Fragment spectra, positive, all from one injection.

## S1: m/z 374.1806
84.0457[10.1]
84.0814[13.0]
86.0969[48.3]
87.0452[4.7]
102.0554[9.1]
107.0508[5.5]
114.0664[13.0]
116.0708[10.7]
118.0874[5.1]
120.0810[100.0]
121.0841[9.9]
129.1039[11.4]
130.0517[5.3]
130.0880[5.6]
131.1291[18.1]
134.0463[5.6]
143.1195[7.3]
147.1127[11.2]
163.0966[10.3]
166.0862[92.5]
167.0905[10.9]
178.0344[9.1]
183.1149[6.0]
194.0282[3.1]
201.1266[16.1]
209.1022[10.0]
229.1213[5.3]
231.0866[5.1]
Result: Small ions: 147.1127 C6H15N2O2+, 131.1291 C5H15N4+, 120.0810 C8H10N+, 118.0874 C5H12NO2+, 116.0708 C5H10NO2+, 102.0554 C4H8NO2+, 86.0969 C5H12N+, 84.0814 C5H10N+. Commonly read as 120.0810 (phenylalanine immonium), 86.0969 (leucine or isoleucine immonium), though other structures fit. No formula scored well. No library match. It comes off at 35 s.

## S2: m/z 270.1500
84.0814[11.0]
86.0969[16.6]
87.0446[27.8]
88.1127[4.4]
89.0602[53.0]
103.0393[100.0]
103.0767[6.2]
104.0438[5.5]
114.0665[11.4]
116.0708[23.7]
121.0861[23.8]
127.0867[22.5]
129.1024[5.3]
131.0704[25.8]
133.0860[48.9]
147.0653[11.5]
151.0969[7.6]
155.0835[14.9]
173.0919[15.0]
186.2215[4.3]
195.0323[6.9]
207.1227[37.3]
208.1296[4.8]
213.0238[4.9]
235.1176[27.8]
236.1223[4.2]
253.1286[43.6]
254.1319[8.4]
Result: Ion formula probably C17H20NO2+. This spectrum alone may not be enough to confirm it. Some main peaks are unassigned, so the spectrum may be mixed. It comes off at 33 s.

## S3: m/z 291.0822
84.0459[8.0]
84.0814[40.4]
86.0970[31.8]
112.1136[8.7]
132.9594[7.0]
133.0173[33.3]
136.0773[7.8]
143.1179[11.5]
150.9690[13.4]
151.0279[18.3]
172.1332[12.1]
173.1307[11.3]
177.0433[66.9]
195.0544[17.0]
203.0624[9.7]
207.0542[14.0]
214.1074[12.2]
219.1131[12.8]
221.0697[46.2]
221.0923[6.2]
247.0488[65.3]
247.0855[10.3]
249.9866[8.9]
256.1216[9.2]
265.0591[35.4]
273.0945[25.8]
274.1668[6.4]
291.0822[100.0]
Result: Small ions: 86.0970 C5H12N+, 84.0814 C5H10N+. Commonly read as 86.0970 (leucine or isoleucine immonium), 84.0814 (lysine or pipecolate immonium), though other structures fit. No formula scored well. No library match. It comes off at 35 s.

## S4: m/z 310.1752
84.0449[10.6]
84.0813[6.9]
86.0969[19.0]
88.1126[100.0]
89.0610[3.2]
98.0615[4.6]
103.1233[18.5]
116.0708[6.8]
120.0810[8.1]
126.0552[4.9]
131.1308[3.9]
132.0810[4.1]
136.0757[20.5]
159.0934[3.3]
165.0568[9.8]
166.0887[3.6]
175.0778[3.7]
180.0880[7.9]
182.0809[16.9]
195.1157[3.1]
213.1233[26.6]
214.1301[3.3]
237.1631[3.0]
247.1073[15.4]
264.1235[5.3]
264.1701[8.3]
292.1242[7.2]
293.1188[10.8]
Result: Ion formula probably C15H24N3O4+. It comes off at 34 s.
Peak formulas, by exact mass: 84.0449 = C4H6NO+; 84.0813 = C5H10N+; 86.0969 = C5H12N+; 88.1126 = C5H14N+; 103.1233 = C5H15N2+; 116.0708 = C5H10NO2+; 120.0810 = C8H10N+; 126.0552 = C6H8NO2+; 132.0810 = C9H10N+; 136.0757 = C8H10NO+; 182.0809 = C9H12NO3+; 213.1233 = C10H17N2O3+ (loss of C5H7NO); 247.1073 = C13H15N2O3+ (loss of C2H9NO); 264.1235 = C14H18NO4+ (loss of CH6N2); 264.1701 = C14H22N3O2+ (loss of CH2O2)

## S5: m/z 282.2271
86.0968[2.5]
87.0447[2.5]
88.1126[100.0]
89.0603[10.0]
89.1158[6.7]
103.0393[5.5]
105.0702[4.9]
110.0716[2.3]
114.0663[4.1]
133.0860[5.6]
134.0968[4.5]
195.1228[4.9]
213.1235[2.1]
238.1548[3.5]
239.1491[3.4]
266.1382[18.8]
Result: Small ions: 88.1126 C5H14N+. No formula scored well. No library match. It comes off at 37 s.

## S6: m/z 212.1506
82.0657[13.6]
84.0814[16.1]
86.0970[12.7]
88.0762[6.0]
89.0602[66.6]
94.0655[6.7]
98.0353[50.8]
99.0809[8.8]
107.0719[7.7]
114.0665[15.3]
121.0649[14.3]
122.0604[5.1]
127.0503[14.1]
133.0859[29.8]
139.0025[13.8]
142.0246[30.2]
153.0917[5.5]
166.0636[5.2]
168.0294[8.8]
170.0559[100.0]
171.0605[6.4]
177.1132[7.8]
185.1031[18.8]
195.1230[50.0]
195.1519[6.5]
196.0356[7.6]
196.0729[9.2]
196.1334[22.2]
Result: No formula scored well. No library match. It comes off at 34 s.

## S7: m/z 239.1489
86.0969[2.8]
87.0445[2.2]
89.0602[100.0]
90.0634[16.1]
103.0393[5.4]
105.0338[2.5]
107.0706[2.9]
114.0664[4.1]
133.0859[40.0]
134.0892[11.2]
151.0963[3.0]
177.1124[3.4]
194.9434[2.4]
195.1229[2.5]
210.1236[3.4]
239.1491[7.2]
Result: Likely pentaethylene glycol, OCCOCCOCCOCCOCCO or a close isomer (C10H22O6, [M+H]+). It comes off at 37 s.
Chance of each structure for C10H22O6 [M+H]+: pentaethylene glycol, OCCOCCOCCOCCOCCO (39%); not listed (61%)
Peak formulas, by exact mass: 89.0602 = C4H9O2+; 103.0393 = C4H7O3+; 239.1491 = C10H23O6+ (precursor)

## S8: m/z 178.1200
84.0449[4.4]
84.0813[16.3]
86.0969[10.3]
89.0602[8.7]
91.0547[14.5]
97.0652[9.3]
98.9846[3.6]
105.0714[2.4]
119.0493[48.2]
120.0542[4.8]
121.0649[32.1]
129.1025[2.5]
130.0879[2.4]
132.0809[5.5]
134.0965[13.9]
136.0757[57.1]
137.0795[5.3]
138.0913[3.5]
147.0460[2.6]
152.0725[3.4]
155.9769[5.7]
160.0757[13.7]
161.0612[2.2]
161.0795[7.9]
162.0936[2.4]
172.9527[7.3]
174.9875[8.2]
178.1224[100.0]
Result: Small ions: 134.0965 C9H12N+, 132.0809 C9H10N+, 97.0652 C6H9O+, 89.0602 C4H9O2+, 86.0969 C5H12N+, 84.0813 C5H10N+, 84.0449 C4H6NO+. Commonly read as 89.0602 (polyethylene glycol unit), 86.0969 (leucine or isoleucine immonium), 84.0813 (lysine or pipecolate immonium), though other structures fit. No formula scored well. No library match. It comes off at 33 s.

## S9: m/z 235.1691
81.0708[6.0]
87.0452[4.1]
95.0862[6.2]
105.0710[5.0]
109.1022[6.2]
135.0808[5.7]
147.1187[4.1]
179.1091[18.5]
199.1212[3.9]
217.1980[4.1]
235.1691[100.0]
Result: Composition C15H23O2+; not identified further. It comes off at 12 s.
Peak formulas, by exact mass: 81.0708 = C6H9+; 87.0452 = C4H7O2+; 95.0862 = C7H11+; 105.0710 = C8H9+; 109.1022 = C8H13+; 135.0808 = C9H11O+; 235.1691 = C15H23O2+ (precursor)

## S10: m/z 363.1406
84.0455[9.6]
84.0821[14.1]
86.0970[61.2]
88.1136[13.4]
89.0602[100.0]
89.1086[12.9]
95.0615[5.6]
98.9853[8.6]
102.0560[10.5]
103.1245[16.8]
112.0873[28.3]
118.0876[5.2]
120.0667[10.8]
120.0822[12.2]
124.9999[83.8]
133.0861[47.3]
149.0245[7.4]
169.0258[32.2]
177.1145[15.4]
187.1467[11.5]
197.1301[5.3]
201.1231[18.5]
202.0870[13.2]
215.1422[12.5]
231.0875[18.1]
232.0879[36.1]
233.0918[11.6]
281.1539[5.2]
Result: Small ions: 120.0667 C4H10NO3+, 102.0560 C4H8NO2+, 95.0615 C5H7N2+, 89.0602 C4H9O2+, 86.0970 C5H12N+, 84.0455 C4H6NO+. Commonly read as 89.0602 (polyethylene glycol unit), 86.0970 (leucine or isoleucine immonium), though other structures fit. No formula scored well. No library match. It comes off at 35 s.

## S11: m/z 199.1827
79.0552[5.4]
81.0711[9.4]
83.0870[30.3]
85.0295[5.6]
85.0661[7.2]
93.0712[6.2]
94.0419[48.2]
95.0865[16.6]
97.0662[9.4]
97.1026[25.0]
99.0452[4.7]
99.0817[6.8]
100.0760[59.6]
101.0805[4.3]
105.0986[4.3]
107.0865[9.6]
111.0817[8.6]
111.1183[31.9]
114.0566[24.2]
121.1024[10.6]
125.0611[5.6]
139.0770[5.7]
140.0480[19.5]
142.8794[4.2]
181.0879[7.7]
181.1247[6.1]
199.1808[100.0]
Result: Small ions: 111.0817 C7H11O+, 95.0865 C7H11+, 81.0711 C6H9+. No formula scored well. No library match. It comes off at 11 s.

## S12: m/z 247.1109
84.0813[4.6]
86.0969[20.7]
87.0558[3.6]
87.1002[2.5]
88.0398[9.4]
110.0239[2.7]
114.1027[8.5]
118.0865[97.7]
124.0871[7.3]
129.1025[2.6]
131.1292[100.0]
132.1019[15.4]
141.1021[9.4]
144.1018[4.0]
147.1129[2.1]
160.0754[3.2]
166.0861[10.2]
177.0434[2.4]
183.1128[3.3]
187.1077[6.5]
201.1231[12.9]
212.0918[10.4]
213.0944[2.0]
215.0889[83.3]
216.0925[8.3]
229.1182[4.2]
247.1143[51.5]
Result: Small ions: 118.0865 C5H12NO2+, 88.0398 C3H6NO2+, 86.0969 C5H12N+. Commonly read as 86.0969 (leucine or isoleucine immonium), though other structures fit. No formula scored well. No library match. It comes off at 38 s.

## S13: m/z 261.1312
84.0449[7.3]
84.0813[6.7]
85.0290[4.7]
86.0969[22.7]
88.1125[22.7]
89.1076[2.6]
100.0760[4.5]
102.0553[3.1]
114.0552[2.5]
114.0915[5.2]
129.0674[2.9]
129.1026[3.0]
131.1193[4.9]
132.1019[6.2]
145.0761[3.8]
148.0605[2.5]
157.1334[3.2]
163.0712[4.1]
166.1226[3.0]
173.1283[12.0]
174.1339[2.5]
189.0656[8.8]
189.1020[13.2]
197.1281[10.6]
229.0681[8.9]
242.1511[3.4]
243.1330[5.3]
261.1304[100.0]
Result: Small ions: 114.0552 C5H8NO2+, 102.0553 C4H8NO2+, 89.1076 C4H13N2+, 88.1125 C5H14N+, 86.0969 C5H12N+, 84.0813 C5H10N+, 84.0449 C4H6NO+. Commonly read as 86.0969 (leucine or isoleucine immonium), 84.0813 (lysine or pipecolate immonium), 84.0449 (glutamate or glutamine fragment), though other structures fit. No formula scored well. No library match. It comes off at 31 s.

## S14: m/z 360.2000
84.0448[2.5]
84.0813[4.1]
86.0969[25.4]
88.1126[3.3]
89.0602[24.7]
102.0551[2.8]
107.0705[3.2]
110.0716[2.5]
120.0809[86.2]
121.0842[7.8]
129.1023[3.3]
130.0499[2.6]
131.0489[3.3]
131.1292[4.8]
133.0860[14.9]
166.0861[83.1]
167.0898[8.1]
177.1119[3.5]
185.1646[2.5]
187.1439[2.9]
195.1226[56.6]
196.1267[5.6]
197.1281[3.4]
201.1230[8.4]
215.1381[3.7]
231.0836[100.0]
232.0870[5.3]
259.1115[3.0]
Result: Small ions: 120.0809 C8H10N+, 89.0602 C4H9O2+, 86.0969 C5H12N+. Commonly read as 120.0809 (phenylalanine immonium), 89.0602 (polyethylene glycol unit), 86.0969 (leucine or isoleucine immonium), though other structures fit. No formula scored well. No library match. It comes off at 33 s.

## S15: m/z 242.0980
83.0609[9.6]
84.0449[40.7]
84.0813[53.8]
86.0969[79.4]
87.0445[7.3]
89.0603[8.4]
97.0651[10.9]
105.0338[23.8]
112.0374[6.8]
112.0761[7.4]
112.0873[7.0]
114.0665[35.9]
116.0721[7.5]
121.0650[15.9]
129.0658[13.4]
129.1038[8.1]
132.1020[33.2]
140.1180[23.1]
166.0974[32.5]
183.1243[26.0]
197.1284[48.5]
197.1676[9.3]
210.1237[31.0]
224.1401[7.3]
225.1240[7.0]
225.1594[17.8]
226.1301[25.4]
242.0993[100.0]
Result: Small ions: 112.0761 C6H10NO+, 89.0603 C4H9O2+, 87.0445 C4H7O2+, 86.0969 C5H12N+, 84.0813 C5H10N+, 84.0449 C4H6NO+, 83.0609 C4H7N2+. Commonly read as 86.0969 (leucine or isoleucine immonium), 84.0813 (lysine or pipecolate immonium), 84.0449 (glutamate or glutamine fragment), though other structures fit. No formula scored well. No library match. It comes off at 35 s.

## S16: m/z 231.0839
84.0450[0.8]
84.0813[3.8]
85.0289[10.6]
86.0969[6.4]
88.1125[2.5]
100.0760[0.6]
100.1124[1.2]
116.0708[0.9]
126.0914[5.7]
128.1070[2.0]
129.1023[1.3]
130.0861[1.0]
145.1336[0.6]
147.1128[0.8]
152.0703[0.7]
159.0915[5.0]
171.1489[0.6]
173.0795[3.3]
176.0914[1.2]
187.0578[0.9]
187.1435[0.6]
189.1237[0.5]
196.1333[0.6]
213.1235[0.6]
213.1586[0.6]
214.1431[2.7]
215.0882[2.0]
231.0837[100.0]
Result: Small ions: 159.0915 C10H11N2+, 84.0813 C5H10N+, 84.0450 C4H6NO+. Commonly read as 159.0915 (tryptophan immonium), 84.0813 (lysine or pipecolate immonium), though other structures fit. No formula scored well. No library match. It comes off at 31 s.

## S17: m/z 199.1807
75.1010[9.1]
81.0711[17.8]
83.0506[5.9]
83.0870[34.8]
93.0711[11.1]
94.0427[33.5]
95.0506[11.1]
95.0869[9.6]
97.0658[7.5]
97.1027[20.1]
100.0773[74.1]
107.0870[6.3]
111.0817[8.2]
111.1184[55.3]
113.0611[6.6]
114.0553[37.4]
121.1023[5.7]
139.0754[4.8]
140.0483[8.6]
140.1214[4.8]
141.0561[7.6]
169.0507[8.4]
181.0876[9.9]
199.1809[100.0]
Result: Ion formula probably C11H23N2O+. This spectrum alone may not be enough to confirm it. It comes off at 17 s.

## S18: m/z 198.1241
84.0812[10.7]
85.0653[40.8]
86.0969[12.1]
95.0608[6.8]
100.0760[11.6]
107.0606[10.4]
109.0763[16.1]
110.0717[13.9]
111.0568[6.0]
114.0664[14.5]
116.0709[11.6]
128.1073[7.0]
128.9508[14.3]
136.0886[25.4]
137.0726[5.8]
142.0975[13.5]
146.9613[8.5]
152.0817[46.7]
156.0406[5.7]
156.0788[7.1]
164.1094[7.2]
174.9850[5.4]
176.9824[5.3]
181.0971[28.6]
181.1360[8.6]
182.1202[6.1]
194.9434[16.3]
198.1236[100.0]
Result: Ion formula probably C9H16N3O2+. This spectrum alone may not be enough to confirm it. It comes off at 32 s.
Peak formulas, by exact mass: 84.0812 = C5H10N+; 85.0653 = C5H9O+; 86.0969 = C5H12N+; 95.0608 = C5H7N2+; 100.0760 = C5H10NO+ (loss of C4H6N2O); 107.0606 = C6H7N2+ (loss of C3H9NO2); 109.0763 = C6H9N2+ (loss of C3H7NO2); 110.0717 = C5H8N3+ (loss of C4H8O2); 114.0664 = C4H8N3O+ (loss of C5H8O); 116.0709 = C5H10NO2+ (loss of C4H6N2); 128.1073 = C7H14NO+ (loss of C2H2N2O); 142.0975 = C6H12N3O+ (loss of C3H4O); 152.0817 = C7H10N3O+ (loss of C2H6O); 181.0971 = C9H13N2O2+ (loss of NH3); 198.1236 = C9H16N3O2+ (precursor)

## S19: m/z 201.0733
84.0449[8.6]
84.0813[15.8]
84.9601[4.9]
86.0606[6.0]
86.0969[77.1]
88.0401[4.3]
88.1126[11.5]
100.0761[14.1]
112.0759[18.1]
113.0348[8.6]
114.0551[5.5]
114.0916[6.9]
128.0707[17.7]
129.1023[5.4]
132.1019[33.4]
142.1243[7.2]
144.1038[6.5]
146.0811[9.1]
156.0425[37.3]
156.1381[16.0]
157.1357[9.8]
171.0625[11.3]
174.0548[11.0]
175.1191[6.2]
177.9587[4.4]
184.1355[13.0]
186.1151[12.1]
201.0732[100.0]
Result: Precursor loses CH2O to 171.0625. Small ions: 84.0449 C4H6NO+. No formula scored well. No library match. It comes off at 31 s.

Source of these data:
Organism: Homo sapiens
MS platform: Q Exactive
Preparation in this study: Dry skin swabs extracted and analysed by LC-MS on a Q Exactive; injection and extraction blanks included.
This injection: material: skin swab, left hip (dry swab); time: 12 days since placement; clinical group: post rupture
Dataset: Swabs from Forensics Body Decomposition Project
